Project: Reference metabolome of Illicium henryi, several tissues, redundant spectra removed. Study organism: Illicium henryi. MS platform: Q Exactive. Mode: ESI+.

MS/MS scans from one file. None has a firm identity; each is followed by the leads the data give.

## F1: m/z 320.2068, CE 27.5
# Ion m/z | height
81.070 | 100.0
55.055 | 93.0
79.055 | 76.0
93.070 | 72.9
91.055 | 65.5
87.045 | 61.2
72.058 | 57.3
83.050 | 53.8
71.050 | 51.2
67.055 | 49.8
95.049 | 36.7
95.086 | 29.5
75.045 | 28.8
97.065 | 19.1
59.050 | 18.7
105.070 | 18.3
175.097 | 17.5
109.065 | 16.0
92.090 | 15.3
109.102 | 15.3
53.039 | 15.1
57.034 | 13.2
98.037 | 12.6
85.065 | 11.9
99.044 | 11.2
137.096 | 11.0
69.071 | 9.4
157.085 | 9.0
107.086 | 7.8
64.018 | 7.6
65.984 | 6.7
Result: C15H30NO6+; most likely C15H26O6 as [M+NH4]+. No structure assigned. Confidence 0.84.
Fragment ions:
- 175.097 C8H15O4+
- 137.096 C9H13O+
- 109.102 C8H13+
- 109.065 C7H9O+
- 107.086 C8H11+
- 105.070 C8H9+
- 99.044 C5H7O2+
- 97.065 C6H9O+
- 95.086 C7H11+
- 95.049 C6H7O+
- 93.070 C7H9+
- 91.055 C7H7+
- 87.045 C4H7O2+
- 85.065 C5H9O+
- 83.050 C5H7O+
- 81.070 C6H9+
- 79.055 C6H7+
- 75.045 C3H7O2+
- 71.050 C4H7O+
- 69.071 C5H9+
- 67.055 C5H7+
- 59.050 C3H7O+
- 57.034 C3H5O+
- 55.055 C4H7+
- 53.039 C4H5+

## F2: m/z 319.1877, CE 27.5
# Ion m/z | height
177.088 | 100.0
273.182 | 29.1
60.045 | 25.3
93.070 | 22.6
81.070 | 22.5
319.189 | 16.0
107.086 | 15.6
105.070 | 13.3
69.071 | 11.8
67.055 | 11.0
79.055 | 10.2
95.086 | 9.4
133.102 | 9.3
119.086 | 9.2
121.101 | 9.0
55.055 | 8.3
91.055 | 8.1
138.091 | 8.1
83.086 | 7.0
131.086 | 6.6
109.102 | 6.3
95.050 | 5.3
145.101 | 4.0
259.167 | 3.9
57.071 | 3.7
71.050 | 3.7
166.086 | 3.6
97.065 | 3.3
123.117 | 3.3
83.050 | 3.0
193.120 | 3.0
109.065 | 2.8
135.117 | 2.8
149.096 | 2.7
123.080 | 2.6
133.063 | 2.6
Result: Neutral losses: CH2O2 to 273.182. By mass alone: 133.102 C10H13+, 121.101 C9H13+, 119.086 C9H11+, 109.102 C8H13+, 107.086 C8H11+, 105.070 C8H9+, 95.086 C7H11+, 93.070 C7H9+, 91.055 C7H7+, 83.086 C6H11+, 81.070 C6H9+, 79.055 C6H7+, 67.055 C5H7+. No confident formula. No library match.

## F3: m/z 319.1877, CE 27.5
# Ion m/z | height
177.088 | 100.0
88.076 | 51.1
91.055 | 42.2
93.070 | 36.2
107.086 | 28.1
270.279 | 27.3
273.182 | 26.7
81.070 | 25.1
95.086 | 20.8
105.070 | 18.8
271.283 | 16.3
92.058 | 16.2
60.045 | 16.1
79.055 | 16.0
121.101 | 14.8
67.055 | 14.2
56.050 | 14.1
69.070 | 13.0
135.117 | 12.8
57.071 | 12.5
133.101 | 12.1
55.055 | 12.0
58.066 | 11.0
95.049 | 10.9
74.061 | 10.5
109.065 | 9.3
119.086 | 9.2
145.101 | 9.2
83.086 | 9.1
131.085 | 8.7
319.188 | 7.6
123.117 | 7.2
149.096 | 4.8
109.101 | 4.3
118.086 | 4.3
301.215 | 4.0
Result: Neutral losses: CH2O2 to 273.182. By mass alone: 135.117 C10H15+, 133.101 C10H13+, 123.117 C9H15+, 121.101 C9H13+, 119.086 C9H11+, 109.065 C7H9O+, 107.086 C8H11+, 105.070 C8H9+, 95.086 C7H11+, 95.049 C6H7O+, 93.070 C7H9+, 91.055 C7H7+, 88.076 C4H10NO+, 83.086 C6H11+, 81.070 C6H9+, 79.055 C6H7+, 69.070 C5H9+. Commonly read as 91.055 (benzyl or tropylium), though other structures fit. No confident formula. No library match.

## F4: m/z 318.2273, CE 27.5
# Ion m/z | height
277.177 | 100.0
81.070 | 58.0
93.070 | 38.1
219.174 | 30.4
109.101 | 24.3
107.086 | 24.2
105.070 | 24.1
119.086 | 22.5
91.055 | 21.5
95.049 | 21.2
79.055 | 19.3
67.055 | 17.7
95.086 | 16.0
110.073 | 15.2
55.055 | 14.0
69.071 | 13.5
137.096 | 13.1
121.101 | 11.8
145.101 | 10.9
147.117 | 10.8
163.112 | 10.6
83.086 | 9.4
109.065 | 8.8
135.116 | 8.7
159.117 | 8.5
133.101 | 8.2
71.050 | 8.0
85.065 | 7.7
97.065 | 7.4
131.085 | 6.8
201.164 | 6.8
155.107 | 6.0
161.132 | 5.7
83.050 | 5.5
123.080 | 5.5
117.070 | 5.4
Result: By mass alone: 155.107 C9H15O2+, 117.070 C9H9+, 109.101 C8H13+, 109.065 C7H9O+, 107.086 C8H11+, 105.070 C8H9+, 97.065 C6H9O+, 95.086 C7H11+, 95.049 C6H7O+, 93.070 C7H9+, 91.055 C7H7+, 85.065 C5H9O+, 83.086 C6H11+, 83.050 C5H7O+, 81.070 C6H9+, 79.055 C6H7+. Commonly read as 91.055 (benzyl or tropylium), though other structures fit. No confident formula. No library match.

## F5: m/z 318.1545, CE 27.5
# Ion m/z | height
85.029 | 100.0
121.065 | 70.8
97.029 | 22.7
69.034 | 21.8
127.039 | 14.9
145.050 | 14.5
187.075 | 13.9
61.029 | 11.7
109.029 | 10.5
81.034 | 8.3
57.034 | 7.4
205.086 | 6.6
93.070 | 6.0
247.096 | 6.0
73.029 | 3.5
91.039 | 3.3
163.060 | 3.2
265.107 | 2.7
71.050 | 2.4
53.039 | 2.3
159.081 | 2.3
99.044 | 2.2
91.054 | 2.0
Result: [M+NH4]+ of C14H20O7; a weak lead is Salidroside, OCC1OC(OCCc2ccc(O)cc2)C(O)C(O)C1O or something close to it. Confidence 0.68.
Fragment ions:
- 247.096 C14H15O4+ loss of H9NO3
- 205.086 C12H13O3+
- 187.075 C12H11O2+
- 145.050 C6H9O4+
- 127.039 C6H7O3+
- 121.065 C8H9O+
- 109.029 C6H5O2+
- 97.029 C5H5O2+
- 93.070 C7H9+
- 85.029 C4H5O2+
- 81.034 C5H5O+
- 69.034 C4H5O+
- 61.029 C2H5O2+
- 57.034 C3H5O+
Structure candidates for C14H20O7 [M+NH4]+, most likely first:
- Salidroside, OCC1OC(OCCc2ccc(O)cc2)C(O)C(O)C1O 0.68
- OCCc1ccc(OC2OC(CO)C(O)C(O)C2O)cc1 0.09
- other 0.23

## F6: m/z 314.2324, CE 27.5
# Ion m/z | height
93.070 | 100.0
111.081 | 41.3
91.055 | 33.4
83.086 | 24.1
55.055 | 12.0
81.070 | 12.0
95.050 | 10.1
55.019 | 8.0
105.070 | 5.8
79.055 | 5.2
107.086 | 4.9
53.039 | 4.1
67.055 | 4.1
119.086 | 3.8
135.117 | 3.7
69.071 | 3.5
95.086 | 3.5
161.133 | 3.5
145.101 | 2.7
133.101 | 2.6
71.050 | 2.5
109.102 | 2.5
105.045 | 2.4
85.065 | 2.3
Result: C17H32NO4+; most likely C17H28O4 as [M+NH4]+. No structure assigned. Confidence 0.87.
Fragment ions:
- 111.081 C7H11O+
- 107.086 C8H11+
- 105.070 C8H9+
- 95.050 C6H7O+
- 93.070 C7H9+
- 91.055 C7H7+
- 83.086 C6H11+
- 81.070 C6H9+
- 79.055 C6H7+
- 67.055 C5H7+
- 55.055 C4H7+
- 55.019 C3H3O+
- 53.039 C4H5+

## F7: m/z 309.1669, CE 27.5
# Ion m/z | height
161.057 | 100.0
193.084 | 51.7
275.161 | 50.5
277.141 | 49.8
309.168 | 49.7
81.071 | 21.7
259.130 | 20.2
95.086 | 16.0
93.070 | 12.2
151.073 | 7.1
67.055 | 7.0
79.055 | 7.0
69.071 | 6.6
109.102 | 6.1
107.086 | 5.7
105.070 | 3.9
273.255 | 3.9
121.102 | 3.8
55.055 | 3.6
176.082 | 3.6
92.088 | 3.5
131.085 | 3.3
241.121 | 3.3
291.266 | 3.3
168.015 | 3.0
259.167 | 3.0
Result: Neutral losses: CH4O to 277.141. By mass alone: 109.102 C8H13+, 107.086 C8H11+, 95.086 C7H11+, 93.070 C7H9+, 81.071 C6H9+, 79.055 C6H7+. No confident formula. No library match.

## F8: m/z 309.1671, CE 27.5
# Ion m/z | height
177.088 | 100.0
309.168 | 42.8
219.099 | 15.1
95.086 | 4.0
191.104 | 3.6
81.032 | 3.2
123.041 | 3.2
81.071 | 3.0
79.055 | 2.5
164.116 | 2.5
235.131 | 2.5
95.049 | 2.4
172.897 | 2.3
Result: Ranked ion formulas (unconfirmed): C15H26NaO5+ 0.12. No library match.

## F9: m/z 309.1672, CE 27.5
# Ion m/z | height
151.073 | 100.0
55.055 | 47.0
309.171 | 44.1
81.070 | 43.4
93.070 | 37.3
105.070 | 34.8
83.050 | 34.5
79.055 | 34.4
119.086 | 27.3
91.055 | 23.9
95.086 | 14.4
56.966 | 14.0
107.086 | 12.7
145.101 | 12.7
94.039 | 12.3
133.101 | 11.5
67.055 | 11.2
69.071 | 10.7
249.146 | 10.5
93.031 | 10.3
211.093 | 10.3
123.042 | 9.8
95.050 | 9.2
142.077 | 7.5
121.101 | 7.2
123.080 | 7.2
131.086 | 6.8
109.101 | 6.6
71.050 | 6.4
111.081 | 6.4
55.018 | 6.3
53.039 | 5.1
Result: Best ion formula, uncertain: C15H26NaO5+. Confidence 0.59.
Fragment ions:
- 309.171 precursor
- 249.146 C13H22NaO3+ loss of C2H4O2
- 151.073 C7H12NaO2+
- 145.101 C11H13+
- 133.101 C10H13+
- 131.086 C10H11+
- 123.080 C8H11O+
- 123.042 C5H8NaO2+
- 121.101 C9H13+
- 119.086 C9H11+
- 111.081 C7H11O+
- 109.101 C8H13+
- 107.086 C8H11+
- 105.070 C8H9+
- 95.086 C7H11+
- 95.050 C6H7O+
- 93.070 C7H9+
- 93.031 C4H6NaO+
- 91.055 C7H7+
- 83.050 C5H7O+
- 81.070 C6H9+
- 79.055 C6H7+
- 71.050 C4H7O+
- 69.071 C5H9+
- 67.055 C5H7+
- 55.055 C4H7+
- 55.018 C3H3O+
- 53.039 C4H5+

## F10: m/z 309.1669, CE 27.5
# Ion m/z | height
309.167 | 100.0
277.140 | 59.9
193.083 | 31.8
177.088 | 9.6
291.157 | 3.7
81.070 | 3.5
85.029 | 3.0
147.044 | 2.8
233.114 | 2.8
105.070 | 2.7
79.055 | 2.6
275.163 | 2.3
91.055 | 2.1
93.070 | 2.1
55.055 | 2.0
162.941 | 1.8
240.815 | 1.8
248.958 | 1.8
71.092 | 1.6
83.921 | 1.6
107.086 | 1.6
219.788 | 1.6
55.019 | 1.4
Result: Best ion formula, uncertain: C15H26NaO5+.

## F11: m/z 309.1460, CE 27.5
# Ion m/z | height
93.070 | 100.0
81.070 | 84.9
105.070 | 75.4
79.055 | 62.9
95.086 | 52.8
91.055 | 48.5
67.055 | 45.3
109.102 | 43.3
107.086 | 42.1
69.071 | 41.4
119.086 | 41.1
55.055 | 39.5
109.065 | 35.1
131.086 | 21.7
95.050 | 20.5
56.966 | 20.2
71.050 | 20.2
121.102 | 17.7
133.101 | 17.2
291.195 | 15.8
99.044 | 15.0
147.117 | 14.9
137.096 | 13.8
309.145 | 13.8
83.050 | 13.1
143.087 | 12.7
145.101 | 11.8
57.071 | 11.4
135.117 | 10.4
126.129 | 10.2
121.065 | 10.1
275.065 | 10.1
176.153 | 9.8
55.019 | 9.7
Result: By mass alone: 147.117 C11H15+, 145.101 C11H13+, 137.096 C9H13O+, 135.117 C10H15+, 133.101 C10H13+, 131.086 C10H11+, 121.102 C9H13+, 121.065 C8H9O+, 119.086 C9H11+, 109.102 C8H13+, 109.065 C7H9O+, 107.086 C8H11+, 105.070 C8H9+, 99.044 C5H7O2+, 95.086 C7H11+, 95.050 C6H7O+, 93.070 C7H9+, 91.055 C7H7+, 83.050 C5H7O+, 81.070 C6H9+, 79.055 C6H7+, 71.050 C4H7O+, 69.071 C5H9+. Commonly read as 91.055 (benzyl or tropylium), though other structures fit. No confident formula. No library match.

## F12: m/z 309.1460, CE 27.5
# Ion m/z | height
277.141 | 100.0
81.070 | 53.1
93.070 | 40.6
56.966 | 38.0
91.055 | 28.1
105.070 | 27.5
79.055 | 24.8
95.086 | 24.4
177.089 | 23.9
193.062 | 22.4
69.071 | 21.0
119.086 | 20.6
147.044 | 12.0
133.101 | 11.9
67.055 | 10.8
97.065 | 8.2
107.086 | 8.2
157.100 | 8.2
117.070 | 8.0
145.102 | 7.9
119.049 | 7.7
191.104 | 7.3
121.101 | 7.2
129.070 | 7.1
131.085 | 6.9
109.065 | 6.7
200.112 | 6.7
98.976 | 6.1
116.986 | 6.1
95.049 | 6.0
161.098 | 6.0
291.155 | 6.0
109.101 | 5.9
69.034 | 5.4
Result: By mass alone: 145.102 C11H13+, 133.101 C10H13+, 131.085 C10H11+, 121.101 C9H13+, 119.086 C9H11+, 119.049 C8H7O+, 117.070 C9H9+, 109.101 C8H13+, 109.065 C7H9O+, 107.086 C8H11+, 105.070 C8H9+, 97.065 C6H9O+, 95.086 C7H11+, 95.049 C6H7O+, 93.070 C7H9+, 91.055 C7H7+, 81.070 C6H9+, 79.055 C6H7+, 67.055 C5H7+. Commonly read as 91.055 (benzyl or tropylium), though other structures fit. No confident formula. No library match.

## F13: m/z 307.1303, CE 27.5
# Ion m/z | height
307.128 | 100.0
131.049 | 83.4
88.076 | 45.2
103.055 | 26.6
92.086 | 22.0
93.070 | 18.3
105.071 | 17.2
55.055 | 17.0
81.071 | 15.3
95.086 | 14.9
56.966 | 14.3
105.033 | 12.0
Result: By mass alone: 103.055 C8H7+, 95.086 C7H11+, 93.070 C7H9+, 88.076 C4H10NO+, 55.055 C4H7+. No confident formula. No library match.

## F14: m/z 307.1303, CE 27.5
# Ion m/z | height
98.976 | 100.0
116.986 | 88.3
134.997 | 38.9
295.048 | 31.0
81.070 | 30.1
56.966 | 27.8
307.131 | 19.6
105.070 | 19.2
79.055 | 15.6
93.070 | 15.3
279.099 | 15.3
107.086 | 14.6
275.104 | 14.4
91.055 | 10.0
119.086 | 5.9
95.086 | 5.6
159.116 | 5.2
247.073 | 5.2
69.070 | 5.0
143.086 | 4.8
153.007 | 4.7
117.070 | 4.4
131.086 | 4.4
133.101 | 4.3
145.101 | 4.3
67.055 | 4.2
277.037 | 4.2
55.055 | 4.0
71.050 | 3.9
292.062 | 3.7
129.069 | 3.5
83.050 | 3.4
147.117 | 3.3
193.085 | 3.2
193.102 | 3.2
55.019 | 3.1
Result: Neutral losses: C2H4 to 279.099, CH4O to 275.104. By mass alone: 119.086 C9H11+, 107.086 C8H11+, 105.070 C8H9+, 95.086 C7H11+, 93.070 C7H9+, 91.055 C7H7+, 81.070 C6H9+, 79.055 C6H7+. No confident formula. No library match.

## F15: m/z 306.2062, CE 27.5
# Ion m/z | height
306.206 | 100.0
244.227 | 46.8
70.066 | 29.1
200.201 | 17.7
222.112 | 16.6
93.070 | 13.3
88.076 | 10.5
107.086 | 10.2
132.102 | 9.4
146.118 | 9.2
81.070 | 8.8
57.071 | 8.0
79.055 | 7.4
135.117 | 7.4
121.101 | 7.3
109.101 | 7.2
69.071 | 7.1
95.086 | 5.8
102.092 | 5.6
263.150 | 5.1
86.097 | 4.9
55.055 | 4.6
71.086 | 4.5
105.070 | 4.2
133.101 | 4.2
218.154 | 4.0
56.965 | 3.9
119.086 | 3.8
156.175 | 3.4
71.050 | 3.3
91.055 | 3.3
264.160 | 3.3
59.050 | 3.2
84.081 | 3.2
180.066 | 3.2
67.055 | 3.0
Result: Best ion formula, uncertain: C18H28NO3+. Confidence 0.79.
Fragment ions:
- 306.206 precursor
- 264.160 C15H22NO3+ loss of C3H6
- 222.112 C12H16NO3+ loss of C6H12
- 218.154 C14H20NO+ loss of C4H8O2
- 180.066 C9H10NO3+
- 156.175 C10H22N+
- 146.118 C7H16NO2+
- 135.117 C10H15+
- 133.101 C10H13+
- 132.102 C6H14NO2+
- 121.101 C9H13+
- 119.086 C9H11+
- 109.101 C8H13+
- 107.086 C8H11+
- 105.070 C8H9+
- 102.092 C5H12NO+
- 95.086 C7H11+
- 93.070 C7H9+
- 91.055 C7H7+
- 88.076 C4H10NO+
- 86.097 C5H12N+
- 84.081 C5H10N+
- 81.070 C6H9+
- 79.055 C6H7+
- 71.086 C5H11+
- 71.050 C4H7O+
- 70.066 C4H8N+
- 69.071 C5H9+
- 67.055 C5H7+
- 59.050 C3H7O+
- 57.071 C4H9+
- 55.055 C4H7+

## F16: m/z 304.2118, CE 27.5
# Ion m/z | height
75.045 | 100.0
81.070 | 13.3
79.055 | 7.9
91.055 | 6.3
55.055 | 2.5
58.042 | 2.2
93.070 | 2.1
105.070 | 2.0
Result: Best ion formula, uncertain: C15H30NO5+. Confidence 0.71.
Fragment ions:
- 91.055 C7H7+
- 81.070 C6H9+
- 79.055 C6H7+
- 75.045 C3H7O2+
